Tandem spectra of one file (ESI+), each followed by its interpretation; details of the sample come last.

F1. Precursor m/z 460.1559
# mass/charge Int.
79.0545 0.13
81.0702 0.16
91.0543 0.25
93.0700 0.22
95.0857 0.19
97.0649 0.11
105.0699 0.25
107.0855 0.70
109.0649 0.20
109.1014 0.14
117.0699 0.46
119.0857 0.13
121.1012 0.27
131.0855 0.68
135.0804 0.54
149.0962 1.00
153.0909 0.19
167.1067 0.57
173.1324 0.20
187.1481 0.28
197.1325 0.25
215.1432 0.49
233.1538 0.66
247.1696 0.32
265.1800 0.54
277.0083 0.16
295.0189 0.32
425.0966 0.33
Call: Low-mass fragments fit 173.1324 C13H17+, 149.0962 C10H13O+, 135.0804 C9H11O+, 131.0855 C10H11+, 121.1012 C9H13+, 119.0857 C9H11+, 117.0699 C9H9+, 109.1014 C8H13+, 109.0649 C7H9O+, 107.0855 C8H11+, 105.0699 C8H9+, 97.0649 C6H9O+, 95.0857 C7H11+, 93.0700 C7H9+, 91.0543 C7H7+, 81.0702 C6H9+, 79.0545 C6H7+. Possible markers: 91.0543 (benzyl or tropylium). Tentative formulas, best first: C18H26N3O11+ 0.40. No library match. It comes off at 10.2 min.

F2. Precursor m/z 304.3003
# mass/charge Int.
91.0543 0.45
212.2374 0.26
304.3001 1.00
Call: [M]+ of C21H38N: Benzododecinium, CCCCCCCCCCCC[N+](C)(C)Cc1ccccc1, or an isomer much like it. It comes off at 10.3 min.
Fragment ions: 304.3001 C21H38N+ precursor; 212.2374 C14H30N+ loss of C7H8; 91.0543 C7H7+
Chance of each structure for C21H38N [M]+: Benzododecinium, CCCCCCCCCCCC[N+](C)(C)Cc1ccccc1 0.97; other 0.03

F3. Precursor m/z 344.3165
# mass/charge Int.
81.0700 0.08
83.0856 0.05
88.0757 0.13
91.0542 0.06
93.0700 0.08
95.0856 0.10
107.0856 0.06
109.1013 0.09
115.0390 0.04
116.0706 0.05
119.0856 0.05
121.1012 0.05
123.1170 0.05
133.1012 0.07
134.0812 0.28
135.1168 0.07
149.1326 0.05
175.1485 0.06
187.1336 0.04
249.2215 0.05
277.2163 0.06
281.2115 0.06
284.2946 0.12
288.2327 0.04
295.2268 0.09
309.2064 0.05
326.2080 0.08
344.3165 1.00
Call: Best ion formula, uncertain: C20H42NO3+. It comes off at 10.3 min.
Fragment ions: 344.3165 C20H42NO3+ precursor; 284.2946 C18H38NO+ loss of C2H4O2; 249.2215 C17H29O+ loss of C3H13NO2; 187.1336 C10H19O3+; 175.1485 C13H19+; 149.1326 C11H17+; 135.1168 C10H15+; 134.0812 C5H12NO3+; 133.1012 C10H13+; 123.1170 C9H15+; 121.1012 C9H13+; 119.0856 C9H11+; 116.0706 C5H10NO2+; 115.0390 C5H7O3+; 109.1013 C8H13+; 107.0856 C8H11+; 95.0856 C7H11+; 93.0700 C7H9+; 91.0542 C7H7+; 88.0757 C4H10NO+; 83.0856 C6H11+; 81.0700 C6H9+

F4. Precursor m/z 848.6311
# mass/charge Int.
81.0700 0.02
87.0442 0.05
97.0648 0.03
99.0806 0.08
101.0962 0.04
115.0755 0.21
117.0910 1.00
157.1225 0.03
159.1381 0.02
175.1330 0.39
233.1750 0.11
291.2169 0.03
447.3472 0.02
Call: Likely CC(O)COC(C)COC(C)COC(C)COC(C)COC(C)COC(C)COC(C)COC(C)COC(C)COC(C)COC(C)COC(C)COC(C)CO (C42H86O15, [M+NH4]+). Likely class: Organooxygen compounds. It comes off at 10.3 min.
Fragment ions: 233.1750 C12H25O4+; 175.1330 C9H19O3+; 117.0910 C6H13O2+; 115.0755 C6H11O2+; 101.0962 C6H13O+; 99.0806 C6H11O+; 87.0442 C4H7O2+
Chance of each structure for C42H86O15 [M+NH4]+: CC(O)COC(C)COC(C)COC(C)COC(C)COC(C)COC(C)COC(C)COC(C)COC(C)COC(C)COC(C)COC(C)COC(C)CO 0.78; other 0.22

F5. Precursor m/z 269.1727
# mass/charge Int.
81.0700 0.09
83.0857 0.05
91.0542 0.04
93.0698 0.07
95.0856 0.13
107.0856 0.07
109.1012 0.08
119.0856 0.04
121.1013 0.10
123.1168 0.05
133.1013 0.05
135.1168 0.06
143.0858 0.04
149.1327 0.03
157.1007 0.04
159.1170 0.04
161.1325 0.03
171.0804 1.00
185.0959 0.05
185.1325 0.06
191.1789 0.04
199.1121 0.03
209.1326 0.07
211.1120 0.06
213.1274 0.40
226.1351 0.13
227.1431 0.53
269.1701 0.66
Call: No formula scored well. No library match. It comes off at 10.4 min.

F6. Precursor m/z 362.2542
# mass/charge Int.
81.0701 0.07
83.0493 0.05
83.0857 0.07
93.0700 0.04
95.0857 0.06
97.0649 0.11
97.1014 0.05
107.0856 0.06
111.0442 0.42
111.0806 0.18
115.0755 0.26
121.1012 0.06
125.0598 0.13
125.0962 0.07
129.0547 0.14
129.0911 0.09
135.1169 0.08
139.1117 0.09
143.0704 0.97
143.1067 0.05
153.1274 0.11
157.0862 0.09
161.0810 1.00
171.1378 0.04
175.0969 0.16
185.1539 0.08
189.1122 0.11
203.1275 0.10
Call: Likely formula C18H32O6 ([M+NH4]+, ion C18H36NO6+). It comes off at 10.4 min.
Fragment ions: 203.1275 C10H19O4+; 189.1122 C9H17O4+; 185.1539 C11H21O2+; 175.0969 C8H15O4+; 171.1378 C10H19O2+; 161.0810 C7H13O4+; 157.0862 C8H13O3+; 153.1274 C10H17O+; 143.1067 C8H15O2+; 143.0704 C7H11O3+; 139.1117 C9H15O+; 135.1169 C10H15+; 129.0911 C7H13O2+; 129.0547 C6H9O3+; 125.0962 C8H13O+; 125.0598 C7H9O2+; 121.1012 C9H13+; 115.0755 C6H11O2+; 111.0806 C7H11O+; 111.0442 C6H7O2+; 107.0856 C8H11+; 97.1014 C7H13+; 97.0649 C6H9O+; 95.0857 C7H11+; 93.0700 C7H9+; 83.0857 C6H11+; 83.0493 C5H7O+; 81.0701 C6H9+

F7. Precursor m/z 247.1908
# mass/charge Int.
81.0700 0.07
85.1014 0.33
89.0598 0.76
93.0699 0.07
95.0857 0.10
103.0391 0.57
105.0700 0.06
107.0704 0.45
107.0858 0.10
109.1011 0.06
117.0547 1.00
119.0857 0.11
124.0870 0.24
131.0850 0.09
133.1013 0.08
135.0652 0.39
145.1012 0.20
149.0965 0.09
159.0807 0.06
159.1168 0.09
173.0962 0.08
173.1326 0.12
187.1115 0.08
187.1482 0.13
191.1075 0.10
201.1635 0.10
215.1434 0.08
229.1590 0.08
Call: Best ion formula, uncertain: C13H27O4+. A better scan would help confirm this. It comes off at 10.4 min.
Fragment ions: 159.1168 C12H15+ loss of CH12O4; 149.0965 C10H13O+ loss of C3H14O3; 145.1012 C11H13+; 135.0652 C5H11O4+; 133.1013 C10H13+; 131.0850 C10H11+; 119.0857 C9H11+; 117.0547 C5H9O3+; 109.1011 C8H13+; 107.0858 C8H11+; 107.0704 C4H11O3+; 105.0700 C8H9+; 103.0391 C4H7O3+; 95.0857 C7H11+; 93.0699 C7H9+; 89.0598 C4H9O2+; 85.1014 C6H13+; 81.0700 C6H9+

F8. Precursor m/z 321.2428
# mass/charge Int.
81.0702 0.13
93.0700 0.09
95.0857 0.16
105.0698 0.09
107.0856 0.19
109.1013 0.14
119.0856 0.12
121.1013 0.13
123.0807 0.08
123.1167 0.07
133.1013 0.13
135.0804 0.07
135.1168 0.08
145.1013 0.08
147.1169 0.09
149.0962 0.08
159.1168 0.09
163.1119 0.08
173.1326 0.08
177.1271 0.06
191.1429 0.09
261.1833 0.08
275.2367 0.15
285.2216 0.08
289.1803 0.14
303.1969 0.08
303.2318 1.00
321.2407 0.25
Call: [M+H]+ of C20H32O3; a weak lead is 12,15-Epoxy-13,14-dimethyloctadeca-12,14,16-trienoic acid, CC=Cc1oc(CCCCCCCCCCC(=O)O)c(C)c1C or something close to it. It comes off at 10.4 min.
Fragment ions: 321.2407 C20H33O3+ precursor; 303.2318 C20H31O2+ loss of H2O; 285.2216 C20H29O+ loss of 2 H2O; 275.2367 C19H31O+ loss of CH2O2; 191.1429 C13H19O+; 177.1271 C12H17O+; 173.1326 C13H17+; 163.1119 C11H15O+; 159.1168 C12H15+; 149.0962 C10H13O+; 147.1169 C11H15+; 145.1013 C11H13+; 135.1168 C10H15+; 135.0804 C9H11O+; 133.1013 C10H13+; 123.1167 C9H15+; 123.0807 C8H11O+; 121.1013 C9H13+; 119.0856 C9H11+; 109.1013 C8H13+; 107.0856 C8H11+; 105.0698 C8H9+; 95.0857 C7H11+; 93.0700 C7H9+; 81.0702 C6H9+
Chance of each structure for C20H32O3 [M+H]+: 12,15-Epoxy-13,14-dimethyloctadeca-12,14,16-trienoic acid, CC=Cc1oc(CCCCCCCCCCC(=O)O)c(C)c1C 0.56; 6-Oxocativic acid, CC1=CC(=O)C2C(C)(C)CCCC2(C)C1CCC(C)CC(=O)O 0.06; other 0.38

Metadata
Source given for the study: environmental samples
MS platform: Q Exactive
Preparation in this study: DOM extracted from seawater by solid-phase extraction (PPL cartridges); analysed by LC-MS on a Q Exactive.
Study design: Non-targeted metabolomics of dissolved organic matter extracted from coral reef seawater in Curacao. The runs are environmental samples with blanks and a pooled QC, and no experimental groups are defined.
Material: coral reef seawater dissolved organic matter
Extract: solid-phase extraction (PPL)
Setting: coral reef
Method: Q Exactive LC-MS
Title: DOM - Curacao Coral Reef
